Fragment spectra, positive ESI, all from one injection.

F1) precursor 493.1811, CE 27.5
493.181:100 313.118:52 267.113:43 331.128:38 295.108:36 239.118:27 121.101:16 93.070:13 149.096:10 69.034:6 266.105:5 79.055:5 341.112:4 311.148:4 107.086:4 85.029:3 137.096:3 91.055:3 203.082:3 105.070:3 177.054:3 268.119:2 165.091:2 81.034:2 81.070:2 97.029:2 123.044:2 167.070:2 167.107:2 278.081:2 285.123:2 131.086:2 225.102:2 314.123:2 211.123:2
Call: Ion C23H29N2O10+, likely [M+H]+ of C23H28N2O10; structure open.
Peak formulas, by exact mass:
- 69.034 C4H5O+
- 79.055 C6H7+
- 81.034 C5H5O+
- 81.070 C6H9+
- 85.029 C4H5O2+
- 91.055 C7H7+
- 93.070 C7H9+
- 97.029 C5H5O2+
- 105.070 C8H9+
- 107.086 C8H11+
- 121.101 C9H13+
- 137.096 C9H13O+
- 149.096 C10H13O+
- 165.091 C10H13O2+
- 177.054 C10H9O3+
- 203.082 C11H11N2O2+
- 239.118 C15H15N2O+
- 266.105 C16H14N2O2+•
- 267.113 C16H15N2O2+
- 295.108 C17H15N2O3+ loss of C6H14O7
- 311.148 C16H23O6+ loss of C7H6N2O4
- 313.118 C17H17N2O4+ loss of C6H12O6
- 331.128 C17H19N2O5+ loss of C6H10O5
- 341.112 C18H17N2O5+ loss of C5H12O5
- 493.181 precursor

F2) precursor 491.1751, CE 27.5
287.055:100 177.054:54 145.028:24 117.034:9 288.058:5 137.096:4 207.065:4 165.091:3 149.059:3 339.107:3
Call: Ion C21H31O13+, likely [M+H]+ of C21H30O13; structure open. Some main peaks are unassigned, so the spectrum may be mixed.

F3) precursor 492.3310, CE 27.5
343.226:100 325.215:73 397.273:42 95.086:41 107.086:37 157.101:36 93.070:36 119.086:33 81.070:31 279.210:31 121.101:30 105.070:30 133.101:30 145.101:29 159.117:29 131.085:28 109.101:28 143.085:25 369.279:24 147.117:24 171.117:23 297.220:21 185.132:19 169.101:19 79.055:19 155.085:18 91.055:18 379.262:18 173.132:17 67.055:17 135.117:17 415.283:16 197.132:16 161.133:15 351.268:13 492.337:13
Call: Best ion formula, uncertain: C28H46NO6+.
Peak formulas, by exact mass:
- 67.055 C5H7+
- 79.055 C6H7+
- 81.070 C6H9+
- 91.055 C7H7+
- 93.070 C7H9+
- 95.086 C7H11+
- 105.070 C8H9+
- 107.086 C8H11+
- 109.101 C8H13+
- 119.086 C9H11+
- 121.101 C9H13+
- 131.085 C10H11+
- 133.101 C10H13+
- 135.117 C10H15+
- 143.085 C11H11+
- 145.101 C11H13+
- 147.117 C11H15+
- 155.085 C12H11+
- 157.101 C12H13+
- 159.117 C12H15+
- 161.133 C12H17+
- 169.101 C13H13+
- 171.117 C13H15+
- 173.132 C13H17+
- 185.132 C14H17+
- 197.132 C15H17+
- 343.226 C22H31O3+ loss of C6H15NO3
- 351.268 C25H35O+ loss of C3H11NO5
- 369.279 C25H37O2+ loss of C3H9NO4
- 379.262 C26H35O2+ loss of C2H11NO4
- 397.273 C26H37O3+ loss of C2H9NO3
- 415.283 C26H39O4+ loss of C2H7NO2
- 492.337 precursor
